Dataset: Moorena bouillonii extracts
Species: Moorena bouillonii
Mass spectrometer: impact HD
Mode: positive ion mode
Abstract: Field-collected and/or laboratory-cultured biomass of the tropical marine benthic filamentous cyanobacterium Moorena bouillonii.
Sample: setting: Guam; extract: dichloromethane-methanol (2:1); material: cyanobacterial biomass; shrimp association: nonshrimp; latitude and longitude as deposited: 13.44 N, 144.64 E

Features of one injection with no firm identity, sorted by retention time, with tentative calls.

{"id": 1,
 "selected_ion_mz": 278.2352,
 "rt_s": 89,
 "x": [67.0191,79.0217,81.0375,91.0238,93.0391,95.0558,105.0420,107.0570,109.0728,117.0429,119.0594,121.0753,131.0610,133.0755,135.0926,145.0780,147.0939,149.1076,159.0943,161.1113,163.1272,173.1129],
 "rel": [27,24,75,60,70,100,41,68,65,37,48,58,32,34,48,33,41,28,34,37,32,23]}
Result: Fragments with one fitting formula: 149.1076 C9H13N2+, 133.0755 C8H9N2+.

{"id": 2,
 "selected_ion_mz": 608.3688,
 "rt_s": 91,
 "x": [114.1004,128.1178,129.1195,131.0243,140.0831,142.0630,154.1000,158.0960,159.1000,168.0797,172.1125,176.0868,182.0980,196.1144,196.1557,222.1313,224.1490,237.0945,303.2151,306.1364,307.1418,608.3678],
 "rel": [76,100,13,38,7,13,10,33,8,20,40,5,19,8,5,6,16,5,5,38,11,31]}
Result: Fragments with one fitting formula: 172.1125 C12H14N+, 158.0960 C11H12N+, 128.1178 C6H14N3+.

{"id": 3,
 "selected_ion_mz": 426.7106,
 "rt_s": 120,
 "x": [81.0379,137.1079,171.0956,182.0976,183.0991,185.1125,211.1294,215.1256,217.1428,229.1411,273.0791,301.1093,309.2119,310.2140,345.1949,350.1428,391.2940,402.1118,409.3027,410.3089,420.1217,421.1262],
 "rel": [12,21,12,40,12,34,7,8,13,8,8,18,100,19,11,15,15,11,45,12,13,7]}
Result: Fragments with one fitting formula: 137.1079 C8H13N2+.

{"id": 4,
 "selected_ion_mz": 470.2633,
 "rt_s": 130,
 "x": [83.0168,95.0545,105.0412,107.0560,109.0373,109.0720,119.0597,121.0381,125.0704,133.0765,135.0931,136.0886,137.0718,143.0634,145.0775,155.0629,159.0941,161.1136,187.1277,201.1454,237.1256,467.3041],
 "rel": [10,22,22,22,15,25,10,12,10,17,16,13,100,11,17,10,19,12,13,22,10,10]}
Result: Fragments with one fitting formula: 133.0765 C8H9N2+.

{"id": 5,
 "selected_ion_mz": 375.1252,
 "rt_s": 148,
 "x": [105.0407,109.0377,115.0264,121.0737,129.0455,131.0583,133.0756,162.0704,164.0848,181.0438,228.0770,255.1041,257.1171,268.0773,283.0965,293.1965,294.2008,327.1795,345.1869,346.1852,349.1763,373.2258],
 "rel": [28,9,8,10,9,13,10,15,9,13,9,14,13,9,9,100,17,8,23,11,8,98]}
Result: Fragments with one fitting formula: 133.0756 C8H9N2+.

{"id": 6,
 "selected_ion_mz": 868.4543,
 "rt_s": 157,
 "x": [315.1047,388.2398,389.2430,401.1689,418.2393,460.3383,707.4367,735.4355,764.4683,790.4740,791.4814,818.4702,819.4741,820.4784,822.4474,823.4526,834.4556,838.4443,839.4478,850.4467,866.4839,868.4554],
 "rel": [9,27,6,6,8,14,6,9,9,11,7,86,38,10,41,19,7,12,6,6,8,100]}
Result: Mass differences fit CH2O to 838.4443, CH2O2 to 822.4474.

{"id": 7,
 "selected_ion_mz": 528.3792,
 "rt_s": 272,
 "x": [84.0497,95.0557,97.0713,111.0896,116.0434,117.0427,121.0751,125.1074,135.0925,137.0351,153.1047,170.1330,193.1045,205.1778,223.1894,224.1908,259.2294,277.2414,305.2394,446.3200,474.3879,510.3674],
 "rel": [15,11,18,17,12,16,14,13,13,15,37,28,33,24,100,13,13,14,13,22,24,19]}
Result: Mass differences fit H2O to 510.3674. Fragments with one fitting formula: 125.1074 C7H13N2+.

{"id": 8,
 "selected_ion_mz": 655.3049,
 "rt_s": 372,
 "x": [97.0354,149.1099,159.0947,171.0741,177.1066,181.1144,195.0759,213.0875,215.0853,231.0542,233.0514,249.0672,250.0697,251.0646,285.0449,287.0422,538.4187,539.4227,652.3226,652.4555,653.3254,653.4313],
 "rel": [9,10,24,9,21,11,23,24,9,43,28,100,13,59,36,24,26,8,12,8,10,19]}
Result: No annotation.

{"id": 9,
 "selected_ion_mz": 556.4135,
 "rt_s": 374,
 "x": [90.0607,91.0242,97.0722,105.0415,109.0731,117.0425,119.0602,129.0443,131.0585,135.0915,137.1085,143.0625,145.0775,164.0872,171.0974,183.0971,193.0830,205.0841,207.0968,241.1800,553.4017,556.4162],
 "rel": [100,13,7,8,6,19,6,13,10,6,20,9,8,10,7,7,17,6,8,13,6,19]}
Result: Fragments with one fitting formula: 135.0915 C8H11N2+, 129.0443 C8H5N2+, 119.0602 C7H7N2+.

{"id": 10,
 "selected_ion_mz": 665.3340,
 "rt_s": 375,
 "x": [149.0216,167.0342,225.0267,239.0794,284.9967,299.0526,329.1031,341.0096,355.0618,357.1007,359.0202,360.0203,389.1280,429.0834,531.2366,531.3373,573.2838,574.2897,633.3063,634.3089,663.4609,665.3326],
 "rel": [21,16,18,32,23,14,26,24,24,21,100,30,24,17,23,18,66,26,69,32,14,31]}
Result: C39H45N4O6+; most likely C39H44N4O6 as [M+H]+. No structure assigned. Likely class: Tetrapyrroles and derivatives.
Fragment ions: m/z 665.3326 precursor; m/z 633.3063 C38H41N4O5+ loss of CH4O; m/z 573.2838 C33H39N3O6+•; m/z 531.3373 C37H43N2O+; m/z 531.2366 C30H33N3O6+•; m/z 429.0834 C22H13N4O6+; m/z 389.1280 C26H17N2O2+; m/z 357.1007 C22H15NO4+•; m/z 299.0526 C14H9N3O5+•; m/z 239.0794 C11H13NO5+•; m/z 225.0267 C9H7NO6+•; m/z 167.0342 C8H7O4+

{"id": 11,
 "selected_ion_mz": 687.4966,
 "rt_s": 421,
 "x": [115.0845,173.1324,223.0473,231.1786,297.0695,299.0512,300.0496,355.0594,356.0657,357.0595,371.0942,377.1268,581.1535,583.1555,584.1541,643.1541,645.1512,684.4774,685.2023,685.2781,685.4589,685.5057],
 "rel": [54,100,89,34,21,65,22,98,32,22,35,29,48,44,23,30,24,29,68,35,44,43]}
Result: Fragments with one fitting formula: 173.1324 C13H17+.

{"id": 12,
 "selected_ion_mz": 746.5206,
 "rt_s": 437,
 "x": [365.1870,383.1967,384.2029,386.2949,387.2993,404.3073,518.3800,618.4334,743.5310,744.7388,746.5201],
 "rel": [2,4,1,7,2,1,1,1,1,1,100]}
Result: Candidate ion formulas, none certain: C41H73NNaO9+ (score 0.10, explains 86%).

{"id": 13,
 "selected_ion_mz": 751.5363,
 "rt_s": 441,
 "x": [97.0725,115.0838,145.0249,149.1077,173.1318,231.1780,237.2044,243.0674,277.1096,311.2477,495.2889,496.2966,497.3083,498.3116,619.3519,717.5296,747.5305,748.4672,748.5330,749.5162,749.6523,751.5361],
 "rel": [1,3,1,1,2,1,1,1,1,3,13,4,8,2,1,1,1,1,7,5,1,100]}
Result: Fragments with one fitting formula: 173.1318 C13H17+, 149.1077 C9H13N2+.

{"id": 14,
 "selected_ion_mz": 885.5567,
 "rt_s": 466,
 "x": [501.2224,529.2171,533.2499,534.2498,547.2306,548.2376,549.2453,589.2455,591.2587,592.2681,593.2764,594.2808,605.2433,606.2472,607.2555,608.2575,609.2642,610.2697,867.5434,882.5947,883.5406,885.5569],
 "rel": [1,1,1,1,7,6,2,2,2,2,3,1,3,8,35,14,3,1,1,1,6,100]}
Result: C55H73N4O6+; most likely C55H72N4O6 as [M+H]+. No structure assigned. Likely class: Tetrapyrroles and derivatives. A better scan would help confirm this.
Fragment ions: m/z 885.5569 precursor; m/z 607.2555 C35H35N4O6+; m/z 606.2472 C35H34N4O6+•; m/z 593.2764 C35H37N4O5+; m/z 592.2681 C37H38NO6+; m/z 591.2587 C35H35N4O5+; m/z 589.2455 C35H33N4O5+
Possible structures for C55H72N4O6 [M+H]+ (probability): C=CC1=C(C)C2=NC1=CC1=NC(=C(CC)C1=CO)C=c1[nH]c3c(c1C)C(=O)C(C(=O)OC)C=3C1=NC(=C2)C(C)C1CCC(=O)OCC=C(C)CCCC(C)CCCC(C)CCCC(C)C 30%; C=CC1=C(C)C2=NC1=CC1=NC(=CC3=NC4=C(C5=NC(=C2)C(C)C5CCC(=O)OCC=C(C)CCCC(C)CCCC(C)CCCC(C)C)C(O)(C(=O)OC)C(=O)C4=C3C)C(CC)=C1C 6%; C=CC1=C2C=C3N=C(C=c4[nH]c5c(c4C)C(=O)C(C(=O)OC)C=5C4=NC(=CC(=N2)C1=CO)C(C)C4CCC(=O)OCC=C(C)CCCC(C)CCCC(C)CCCC(C)C)C(CC)=C3C 3%; other 61%
